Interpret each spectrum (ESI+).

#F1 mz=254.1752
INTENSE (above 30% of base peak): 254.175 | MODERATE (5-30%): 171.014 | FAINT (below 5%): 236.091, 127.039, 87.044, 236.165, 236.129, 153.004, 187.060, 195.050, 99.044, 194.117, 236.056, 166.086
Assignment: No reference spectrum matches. No formula scored well. Small ions: 127.039 C6H7O3+, 99.044 C5H7O2+, 87.044 C4H7O2+. Retention time: 87 s.

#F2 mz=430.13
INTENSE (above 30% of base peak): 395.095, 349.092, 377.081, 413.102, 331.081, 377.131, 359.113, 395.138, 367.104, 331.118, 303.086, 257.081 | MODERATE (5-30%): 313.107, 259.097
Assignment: Reads as metal adduct ion. (p = 0.70). Retention time: 132 s.

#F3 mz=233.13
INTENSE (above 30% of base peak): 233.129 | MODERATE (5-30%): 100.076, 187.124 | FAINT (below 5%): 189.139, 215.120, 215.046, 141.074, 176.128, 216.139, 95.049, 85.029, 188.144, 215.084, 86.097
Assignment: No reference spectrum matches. No formula scored well. Small ions: 100.076 C5H10NO+, 95.049 C6H7O+, 86.097 C5H12N+, 85.029 C4H5O2+. Retention time: 123 s.

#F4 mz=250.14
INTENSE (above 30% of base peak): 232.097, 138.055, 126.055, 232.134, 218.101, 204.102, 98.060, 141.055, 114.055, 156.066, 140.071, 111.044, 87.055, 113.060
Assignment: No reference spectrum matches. No formula scored well. Small ions: 141.055 C7H9O3+, 140.071 C7H10NO2+, 126.055 C6H8NO2+, 114.055 C5H8NO2+, 113.060 C6H9O2+, 111.044 C6H7O2+, 98.060 C5H8NO+, 87.055 C3H7N2O+. Retention time: 83 s.

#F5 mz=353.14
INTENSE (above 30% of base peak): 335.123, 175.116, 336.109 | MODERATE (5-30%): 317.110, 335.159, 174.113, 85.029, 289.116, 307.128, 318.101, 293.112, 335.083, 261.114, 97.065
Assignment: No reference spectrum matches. No formula scored well. Small ions: 174.113 C8H16NO3+, 97.065 C6H9O+, 85.029 C4H5O2+. Retention time: 139 s.

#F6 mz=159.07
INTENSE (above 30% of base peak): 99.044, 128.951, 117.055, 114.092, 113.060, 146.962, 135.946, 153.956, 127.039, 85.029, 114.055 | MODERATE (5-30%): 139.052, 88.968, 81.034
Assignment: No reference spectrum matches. No formula scored well. Small ions: 114.092 C6H12NO+. Retention time: 144 s.

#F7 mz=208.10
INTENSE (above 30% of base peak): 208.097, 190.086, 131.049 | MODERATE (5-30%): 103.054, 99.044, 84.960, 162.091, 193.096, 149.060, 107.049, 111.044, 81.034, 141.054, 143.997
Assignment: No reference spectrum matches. No formula scored well. Retention time: 110 s.

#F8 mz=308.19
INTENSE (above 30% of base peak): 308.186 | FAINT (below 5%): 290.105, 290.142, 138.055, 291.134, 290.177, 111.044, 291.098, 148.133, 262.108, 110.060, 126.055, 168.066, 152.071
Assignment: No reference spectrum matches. No formula scored well. Small ions: 148.133 C7H18NO2+. Retention time: 118 s.

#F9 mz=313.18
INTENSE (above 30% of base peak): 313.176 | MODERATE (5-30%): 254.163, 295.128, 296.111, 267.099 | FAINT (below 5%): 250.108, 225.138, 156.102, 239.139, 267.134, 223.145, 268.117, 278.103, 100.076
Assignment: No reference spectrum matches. No formula scored well. Small ions: 100.076 C5H10NO+. Retention time: 142 s.

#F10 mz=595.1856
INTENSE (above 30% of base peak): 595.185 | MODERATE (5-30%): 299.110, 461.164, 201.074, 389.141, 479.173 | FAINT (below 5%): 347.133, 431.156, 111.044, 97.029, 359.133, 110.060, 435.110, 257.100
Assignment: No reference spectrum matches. No formula scored well. Small ions: 111.044 C6H7O2+, 97.029 C5H5O2+. Retention time: 144 s.

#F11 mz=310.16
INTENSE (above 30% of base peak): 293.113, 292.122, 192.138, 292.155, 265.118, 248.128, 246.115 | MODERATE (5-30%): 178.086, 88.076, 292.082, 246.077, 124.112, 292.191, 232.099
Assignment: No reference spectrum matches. No formula scored well. Small ions: 124.112 C8H14N+, 88.076 C4H10NO+. Retention time: 116 s.

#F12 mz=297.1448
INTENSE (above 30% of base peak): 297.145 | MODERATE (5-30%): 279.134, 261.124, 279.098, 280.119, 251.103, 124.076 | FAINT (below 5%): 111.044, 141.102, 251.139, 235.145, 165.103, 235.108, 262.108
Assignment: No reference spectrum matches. No formula scored well. Small ions: 165.103 C9H13N2O+, 141.102 C7H13N2O+, 124.076 C7H10NO+, 111.044 C6H7O2+. Retention time: 118 s.

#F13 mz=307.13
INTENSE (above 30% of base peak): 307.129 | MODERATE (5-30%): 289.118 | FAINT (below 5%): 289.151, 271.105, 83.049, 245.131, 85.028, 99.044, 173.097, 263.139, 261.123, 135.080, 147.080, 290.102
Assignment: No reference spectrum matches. No formula scored well. Small ions: 135.080 C9H11O+, 99.044 C5H7O2+, 85.028 C4H5O2+, 83.049 C5H7O+. Retention time: 92 s.

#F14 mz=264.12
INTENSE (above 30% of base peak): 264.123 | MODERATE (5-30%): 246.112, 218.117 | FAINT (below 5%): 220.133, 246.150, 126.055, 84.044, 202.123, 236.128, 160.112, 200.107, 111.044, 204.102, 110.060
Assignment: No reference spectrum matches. No formula scored well. Small ions: 126.055 C6H8NO2+, 111.044 C6H7O2+, 110.060 C6H8NO+, 84.044 C4H6NO+. Retention time: 111 s.

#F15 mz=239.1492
INTENSE (above 30% of base peak): 89.060, 133.086 | MODERATE (5-30%): 221.130, 165.103, 203.119, 177.113 | FAINT (below 5%): 221.097, 177.139, 151.097, 175.124, 179.070
Assignment: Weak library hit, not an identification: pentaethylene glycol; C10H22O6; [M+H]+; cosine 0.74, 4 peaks. No formula scored well. Small ions: 165.103 C9H13N2O+, 133.086 C6H13O3+, 89.060 C4H9O2+. Retention time: 134 s.

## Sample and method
Species named by the depositors: Coral reef
Study design: Exudates released by coral reef primary producers (two corals and three algal types) from Mo'orea were profiled by untargeted LC-MS/MS in incubation experiments. The design compares producer incubations with control seawater aquaria, in day and night incubations.
Setting: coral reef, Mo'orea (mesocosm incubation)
Material: seawater exudate (dissolved organic matter)
Data set: IIN - Coral Reef Metabolites Moorea
Repository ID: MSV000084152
